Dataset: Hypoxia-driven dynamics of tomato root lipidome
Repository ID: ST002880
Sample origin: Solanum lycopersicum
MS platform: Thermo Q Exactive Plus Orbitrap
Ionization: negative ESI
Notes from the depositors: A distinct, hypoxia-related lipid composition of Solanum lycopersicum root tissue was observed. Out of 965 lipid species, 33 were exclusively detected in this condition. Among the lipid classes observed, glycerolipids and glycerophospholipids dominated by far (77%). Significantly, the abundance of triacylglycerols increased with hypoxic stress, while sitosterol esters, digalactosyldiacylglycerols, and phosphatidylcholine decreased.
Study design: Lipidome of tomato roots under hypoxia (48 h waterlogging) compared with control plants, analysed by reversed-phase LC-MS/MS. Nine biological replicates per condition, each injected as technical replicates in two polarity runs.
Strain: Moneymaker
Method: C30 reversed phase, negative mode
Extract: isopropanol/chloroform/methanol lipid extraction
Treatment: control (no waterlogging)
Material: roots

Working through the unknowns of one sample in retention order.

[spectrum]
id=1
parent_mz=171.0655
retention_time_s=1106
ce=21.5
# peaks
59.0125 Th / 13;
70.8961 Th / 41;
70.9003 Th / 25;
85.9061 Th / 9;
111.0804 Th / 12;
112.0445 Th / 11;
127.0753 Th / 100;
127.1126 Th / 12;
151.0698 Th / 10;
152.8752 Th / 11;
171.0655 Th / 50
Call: Mass differences fit CO2 to 127.0753. No confident formula. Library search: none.

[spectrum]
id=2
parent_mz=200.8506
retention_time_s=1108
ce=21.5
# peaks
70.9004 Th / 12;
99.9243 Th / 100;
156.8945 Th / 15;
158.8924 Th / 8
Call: Likely inorganic or metal-containing ion. This scan alone may not settle the call. The spectrum may be mixed.

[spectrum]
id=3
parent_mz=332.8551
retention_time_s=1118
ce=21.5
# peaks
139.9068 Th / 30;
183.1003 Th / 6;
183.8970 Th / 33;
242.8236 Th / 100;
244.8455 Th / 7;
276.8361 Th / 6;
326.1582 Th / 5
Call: Likely inorganic or metal-containing ion.

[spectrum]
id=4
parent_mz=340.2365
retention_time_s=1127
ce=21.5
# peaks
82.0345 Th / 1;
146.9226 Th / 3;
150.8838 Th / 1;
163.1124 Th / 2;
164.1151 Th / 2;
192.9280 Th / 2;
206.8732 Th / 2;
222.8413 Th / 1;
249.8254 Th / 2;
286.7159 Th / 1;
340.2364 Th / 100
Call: Composition C23H31O2-; not identified further. The selected precursor is its M+1 isotope peak.

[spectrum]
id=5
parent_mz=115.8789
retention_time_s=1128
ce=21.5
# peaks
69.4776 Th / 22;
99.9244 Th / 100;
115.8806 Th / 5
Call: Likely inorganic or metal-containing ion. This scan alone may not settle the call. The spectrum may be mixed.

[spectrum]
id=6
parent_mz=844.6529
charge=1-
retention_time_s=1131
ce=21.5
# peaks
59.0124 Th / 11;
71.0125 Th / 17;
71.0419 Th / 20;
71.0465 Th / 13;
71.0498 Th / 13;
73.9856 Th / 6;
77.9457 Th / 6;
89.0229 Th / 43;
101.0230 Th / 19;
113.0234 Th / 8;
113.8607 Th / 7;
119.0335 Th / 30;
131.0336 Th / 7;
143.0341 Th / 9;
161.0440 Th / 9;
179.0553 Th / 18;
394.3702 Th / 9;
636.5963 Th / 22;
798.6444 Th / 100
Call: Composition C47H90NO11-; not identified further.

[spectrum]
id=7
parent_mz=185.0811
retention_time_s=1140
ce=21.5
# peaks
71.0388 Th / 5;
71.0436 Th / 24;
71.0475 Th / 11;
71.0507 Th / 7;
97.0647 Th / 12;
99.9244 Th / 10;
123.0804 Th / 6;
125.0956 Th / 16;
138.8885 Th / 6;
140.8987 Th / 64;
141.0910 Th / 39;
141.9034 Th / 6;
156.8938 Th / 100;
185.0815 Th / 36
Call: Mass differences fit CO2 to 141.0910. No confident formula. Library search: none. The spectrum may be mixed.

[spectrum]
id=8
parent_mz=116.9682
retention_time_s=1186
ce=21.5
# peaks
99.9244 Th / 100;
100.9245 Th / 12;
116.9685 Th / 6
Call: Likely inorganic or metal-containing ion. This scan alone may not settle the call. The spectrum may be mixed.

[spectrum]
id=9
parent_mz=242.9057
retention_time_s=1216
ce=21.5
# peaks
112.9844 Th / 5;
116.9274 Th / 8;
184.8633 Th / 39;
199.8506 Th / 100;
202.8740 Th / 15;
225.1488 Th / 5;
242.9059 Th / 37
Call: Likely inorganic or metal-containing ion.

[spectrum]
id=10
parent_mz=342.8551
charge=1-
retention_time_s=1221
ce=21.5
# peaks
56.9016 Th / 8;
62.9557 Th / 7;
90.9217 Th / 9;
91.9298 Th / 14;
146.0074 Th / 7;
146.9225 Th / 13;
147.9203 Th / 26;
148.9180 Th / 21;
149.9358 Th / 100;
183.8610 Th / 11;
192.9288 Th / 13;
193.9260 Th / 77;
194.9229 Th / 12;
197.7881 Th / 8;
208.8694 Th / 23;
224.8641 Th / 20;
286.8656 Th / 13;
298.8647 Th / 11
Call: Likely inorganic or metal-containing ion.

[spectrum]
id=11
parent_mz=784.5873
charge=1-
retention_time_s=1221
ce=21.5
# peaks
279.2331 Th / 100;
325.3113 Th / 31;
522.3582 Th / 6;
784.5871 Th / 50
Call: C44H83NO8P-; most likely C44H84NO8P as [M-H]-. No structure assigned. Likely class: Glycerophospholipids.
Peak assignments: 784.5871: C44H83NO8P- precursor; 522.3582: C26H53NO7P-; 325.3113: C21H41O2-; 279.2331: C18H31O2-

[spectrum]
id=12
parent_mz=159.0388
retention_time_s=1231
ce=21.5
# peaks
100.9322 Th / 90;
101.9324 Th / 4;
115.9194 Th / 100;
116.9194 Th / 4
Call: Likely inorganic or metal-containing ion. The spectrum may be mixed.

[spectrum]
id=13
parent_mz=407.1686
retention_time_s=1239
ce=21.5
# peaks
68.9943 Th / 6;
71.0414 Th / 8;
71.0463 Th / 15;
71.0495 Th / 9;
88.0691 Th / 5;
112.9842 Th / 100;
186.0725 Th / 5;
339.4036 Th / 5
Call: Composition C19H26F3O6-; not identified further. This ion alone may not settle the call.

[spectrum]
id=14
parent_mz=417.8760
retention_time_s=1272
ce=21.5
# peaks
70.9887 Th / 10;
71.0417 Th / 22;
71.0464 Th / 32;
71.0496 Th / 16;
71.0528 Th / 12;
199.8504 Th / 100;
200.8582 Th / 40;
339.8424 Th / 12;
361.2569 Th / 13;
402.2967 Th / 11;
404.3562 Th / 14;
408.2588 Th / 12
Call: Likely inorganic or metal-containing ion.

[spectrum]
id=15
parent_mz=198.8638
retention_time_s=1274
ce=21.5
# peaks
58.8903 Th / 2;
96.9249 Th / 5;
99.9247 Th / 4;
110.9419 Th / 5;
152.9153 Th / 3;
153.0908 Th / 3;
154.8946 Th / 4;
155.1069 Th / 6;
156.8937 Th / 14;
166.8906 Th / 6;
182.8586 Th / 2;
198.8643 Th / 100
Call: Likely inorganic or metal-containing ion. The spectrum may be mixed.

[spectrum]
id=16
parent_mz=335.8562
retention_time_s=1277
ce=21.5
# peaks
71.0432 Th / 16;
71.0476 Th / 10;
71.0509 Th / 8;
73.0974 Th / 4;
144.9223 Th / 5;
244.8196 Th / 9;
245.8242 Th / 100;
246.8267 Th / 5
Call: Likely inorganic or metal-containing ion.

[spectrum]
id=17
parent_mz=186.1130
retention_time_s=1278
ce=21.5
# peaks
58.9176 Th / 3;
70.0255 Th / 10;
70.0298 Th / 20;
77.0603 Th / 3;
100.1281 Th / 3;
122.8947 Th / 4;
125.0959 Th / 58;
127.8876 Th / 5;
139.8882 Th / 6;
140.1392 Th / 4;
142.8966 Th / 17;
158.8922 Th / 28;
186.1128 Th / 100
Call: No confident formula. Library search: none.

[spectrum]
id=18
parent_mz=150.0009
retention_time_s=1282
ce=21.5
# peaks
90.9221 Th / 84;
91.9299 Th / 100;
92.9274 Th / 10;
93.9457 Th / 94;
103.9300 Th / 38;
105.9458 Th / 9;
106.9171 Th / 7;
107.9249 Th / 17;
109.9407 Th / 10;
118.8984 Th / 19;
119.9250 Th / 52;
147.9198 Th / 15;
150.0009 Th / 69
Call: Likely inorganic or metal-containing ion. The spectrum may be mixed.

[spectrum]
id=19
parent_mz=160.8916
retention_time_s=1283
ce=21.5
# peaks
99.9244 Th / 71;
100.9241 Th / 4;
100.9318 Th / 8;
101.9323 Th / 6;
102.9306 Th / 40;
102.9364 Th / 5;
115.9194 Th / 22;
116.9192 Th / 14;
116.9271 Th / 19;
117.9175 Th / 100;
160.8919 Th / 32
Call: Likely inorganic or metal-containing ion. The spectrum may be mixed.

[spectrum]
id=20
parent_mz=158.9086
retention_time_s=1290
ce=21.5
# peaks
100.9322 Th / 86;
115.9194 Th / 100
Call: Likely inorganic or metal-containing ion. The spectrum may be mixed.

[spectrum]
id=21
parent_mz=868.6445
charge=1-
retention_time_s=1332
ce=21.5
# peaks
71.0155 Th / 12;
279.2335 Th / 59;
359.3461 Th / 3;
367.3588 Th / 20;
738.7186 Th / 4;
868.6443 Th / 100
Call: Tentative composition C49H91NO9P-.
Peak assignments: 868.6443: C49H91NO9P- precursor; 367.3588: C24H47O2-; 279.2335: C18H31O2-
Possible structures for C49H92NO9P [M-H]- (probability): 17% CCCCCC=CCC=CCCCCCCCC(=O)OC(COC(=O)CCCCCCCCCCCCCCC)COP(=O)(O)OCCNC(=O)CCCCCCCCC; 4% CCCCCC=CCC=CCCCCCCCC(=O)OCC(COP(=O)(O)OCCNC(=O)CCCCC)OC(=O)CCCCCCCCCCCCCCCCCCC; 3% CCCCCC=CCC=CCCCCCCCC(=O)OCC(COP(=O)(O)OCCNC(=O)CCCCCCC)OC(=O)CCCCCCCCCCCCCCCCC; 76% none of these

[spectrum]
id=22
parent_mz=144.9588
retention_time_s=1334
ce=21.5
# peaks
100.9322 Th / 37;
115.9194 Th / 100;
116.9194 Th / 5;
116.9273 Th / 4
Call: Likely inorganic or metal-containing ion. The spectrum may be mixed.
